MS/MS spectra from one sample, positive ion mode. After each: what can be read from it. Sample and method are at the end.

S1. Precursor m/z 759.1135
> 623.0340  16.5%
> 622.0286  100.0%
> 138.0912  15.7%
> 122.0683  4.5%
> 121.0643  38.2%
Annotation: Low-mass fragments fit 138.0912 C8H12NO+, 121.0643 C8H9O+. RT = 35 s

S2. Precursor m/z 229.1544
> 229.1542  83.4% <C11H21N2O3+ (precursor)>
> 143.0892  6.1%
> 142.0859  100.0% <C7H12NO2+>
> 124.0752  5.6% <C7H10NO+>
> 114.0918  6.3% <C6H12NO+>
> 114.0545  9.6% <C5H8NO2+>
> 96.0810  8.3% <C6H10N+>
> 70.0652  20.5% <C4H8N+>
Annotation: Tentatively Tmap, CC(C(=O)N1CCCC1C(=O)[O-])[N+](C)(C)C (C11H21N2O3, [M]+). Estimated probability 0.69. RT = 48 s.
Chance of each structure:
  Tmap, CC(C(=O)N1CCCC1C(=O)[O-])[N+](C)(C)C as [M]+ (69%)
  C[N+](C)(C)CCC(=O)N1CCCC1C(=O)O as [M]+ (in silico) (3%)
  something else (28%)

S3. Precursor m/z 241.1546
> 241.1548  100.0% <C12H21N2O3+ (precursor)>
> 213.1659  1.5%
> 198.1173  1.1%
> 197.0974  1.5%
> 196.0978  10.6%
> 188.9251  1.3%
> 171.0055  1.3%
> 168.1031  3.4%
> 158.0802  7.4% <C7H12NO3+>
> 156.9808  1.1%
> 154.9401  1.3%
> 152.1074  1.2% <C9H14NO+>
> 144.1037  2.5%
> 140.0701  16.3% <C7H10NO2+>
> 138.9684  1.8%
> 136.9308  10.0%
> 128.1061  4.8% <C7H14NO+>
> 126.0552  2.1% <C6H8NO2+>
> 118.9203  3.0%
> 116.0702  6.6% <C5H10NO2+>
> 114.0543  22.6% <C5H8NO2+>
> 110.9740  1.8%
> 110.0712  3.4%
> 109.9920  1.1%
> 102.9672  1.3%
> 100.0749  16.7% <C5H10NO+>
> 98.0959  1.1% <C6H12N+>
> 93.0453  1.0% <C5H5N2+>
> 88.0772  1.2%
> 85.0522  1.2%
> 84.9597  3.5%
> 84.0807  3.7% <C5H10N+>
> 70.0649  22.2% <C4H8N+>
Annotation: Best ion formula, uncertain: C12H21N2O3+. Estimated probability 0.59. RT = 27 s.
Chance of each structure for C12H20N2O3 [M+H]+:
  NC1(CC(=O)N2CCCC2C(=O)O)CCCC1 (11%)
  something else (89%)

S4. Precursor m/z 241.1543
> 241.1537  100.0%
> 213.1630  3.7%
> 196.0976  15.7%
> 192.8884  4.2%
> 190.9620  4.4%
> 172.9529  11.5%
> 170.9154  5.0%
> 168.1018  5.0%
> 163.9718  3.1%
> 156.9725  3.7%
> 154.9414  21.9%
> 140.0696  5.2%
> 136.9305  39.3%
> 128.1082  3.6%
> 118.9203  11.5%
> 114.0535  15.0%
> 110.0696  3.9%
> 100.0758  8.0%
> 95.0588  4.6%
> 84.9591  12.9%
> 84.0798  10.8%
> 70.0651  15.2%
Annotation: Composition C12H21N2O3+; not identified further. This scan alone may not settle the call. RT = 21 s

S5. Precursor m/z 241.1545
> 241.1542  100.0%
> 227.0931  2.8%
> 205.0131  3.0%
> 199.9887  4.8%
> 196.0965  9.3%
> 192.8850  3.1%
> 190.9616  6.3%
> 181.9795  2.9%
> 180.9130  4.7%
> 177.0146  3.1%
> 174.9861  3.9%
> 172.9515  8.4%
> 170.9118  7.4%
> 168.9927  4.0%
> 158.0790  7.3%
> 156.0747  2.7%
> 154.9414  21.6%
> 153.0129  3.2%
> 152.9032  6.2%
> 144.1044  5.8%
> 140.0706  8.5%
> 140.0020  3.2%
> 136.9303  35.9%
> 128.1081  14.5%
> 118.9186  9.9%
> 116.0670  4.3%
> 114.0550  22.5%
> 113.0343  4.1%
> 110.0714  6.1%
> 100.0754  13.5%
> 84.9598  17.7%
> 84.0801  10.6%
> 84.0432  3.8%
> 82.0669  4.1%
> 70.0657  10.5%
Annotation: Composition C12H21N2O3+; not identified further. This scan alone may not settle the call. RT = 19 s

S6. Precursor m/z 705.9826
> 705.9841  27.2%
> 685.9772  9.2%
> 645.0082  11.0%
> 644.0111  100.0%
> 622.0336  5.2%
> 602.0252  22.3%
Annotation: No annotation. RT = 6 s

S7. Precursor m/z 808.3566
> 808.3593  14.1% <C32H54N7O17+ (precursor)>
> 791.3519  13.6% <C32H53N7O16+•>
> 790.3440  47.3% <C32H52N7O16+>
> 719.3030  6.2%
> 702.3061  11.1%
> 701.2986  33.3% <C29H45N6O14+>
> 630.2652  15.5%
> 606.2796  29.1% <C21H44N5O15+>
> 605.2805  75.2%
> 517.2316  28.0%
> 516.2300  97.9% <C21H34N5O10+>
> 498.2220  17.3%
> 463.2212  12.2%
> 462.2193  36.6% <C18H32N5O9+>
> 446.1940  10.3%
> 445.1932  43.4%
> 428.1797  6.2% <C22H26N3O6+>
> 427.1849  17.3% <C23H27N2O6+>
> 399.1857  6.2%
> 374.1674  11.3%
> 373.1704  24.8%
> 333.1772  28.3%
> 329.1352  13.8% <C15H17N6O3+>
> 328.1600  8.8%
> 303.1393  12.0%
> 302.1373  100.0% <C17H20NO4+>
> 301.1361  13.3%
> 284.1239  9.3%
> 244.1283  13.0% <C10H18N3O4+>
> 239.1025  16.3%
> 173.0924  82.3% <C7H13N2O3+>
> 168.0628  7.7%
> 145.0953  6.2%
> 144.0657  7.0% <C6H10NO3+>
> 138.0516  6.1%
> 128.0704  14.2% <C6H10NO2+>
Annotation: Tentatively CC(=O)NC1C(O)OC(CO)C(O)C1OC(C)C(=O)NC(C)C(=O)NC(CCC(=O)NC(CCCC(N)C(=O)O)C(=O)NC(C)C(=O)NC(C)C(=O)O)C(=O)O or a related isomer (C32H53N7O17, [M+H]+). Likely class: Polypeptides. Estimated probability 0.63. RT = 168 s.
Chance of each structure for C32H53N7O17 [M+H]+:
  CC(=O)NC1C(O)OC(CO)C(O)C1OC(C)C(=O)NC(C)C(=O)NC(CCC(=O)NC(CCCC(N)C(=O)O)C(=O)NC(C)C(=O)NC(C)C(=O)O)C(=O)O (63%)
  something else (37%)

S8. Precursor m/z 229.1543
> 229.1543  85.9% <C11H21N2O3+ (precursor)>
> 143.0893  6.6%
> 142.0857  100.0% <C7H12NO2+>
> 124.0756  5.6% <C7H10NO+>
> 114.0914  4.3% <C6H12NO+>
> 114.0544  10.6% <C5H8NO2+>
> 96.0802  5.0% <C6H10N+>
> 70.0651  18.1% <C4H8N+>
Annotation: Tentatively Tmap, CC(C(=O)N1CCCC1C(=O)[O-])[N+](C)(C)C (C11H21N2O3, [M]+). Estimated probability 0.68. RT = 17 s.
Chance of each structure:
  Tmap, CC(C(=O)N1CCCC1C(=O)[O-])[N+](C)(C)C as [M]+ (68%)
  C[N+](C)(C)CCC(=O)N1CCCC1C(=O)O as [M]+ (in silico) (3%)
  something else (29%)

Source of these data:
Organism or sample type: Acinonyx jubatus
Mass spectrometer: maXis
Time: Pre-transition
Method: C18 positive ESI maXis
Material: feces
Treatment: diet change to new meat diet
Health: healthy
Title: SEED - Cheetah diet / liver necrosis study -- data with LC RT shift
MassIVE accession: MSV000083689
